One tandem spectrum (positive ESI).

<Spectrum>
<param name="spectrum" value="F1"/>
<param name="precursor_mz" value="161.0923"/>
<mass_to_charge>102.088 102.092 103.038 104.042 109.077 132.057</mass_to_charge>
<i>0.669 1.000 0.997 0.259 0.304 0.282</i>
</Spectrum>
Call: Ion formula probably C6H13N2O3+. A better scan would help confirm this. Retention 10.5 min. Collision energy 15.
Candidates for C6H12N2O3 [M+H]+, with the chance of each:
- 3-[formyl(methyl)amino]propylcarbamic acid, CN(C=O)CCCNC(=O)O 7%
- 5-(carbamoylamino)pentanoic acid, NC(=O)NCCCCC(=O)O 3%
- something else 90%
Assigned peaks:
- 103.038 C4H7O3+ (C2H6N2 lost)
- 102.092 C5H12NO+ (CHNO2 lost)

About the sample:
MS platform: Waters SYNAPT G2-S
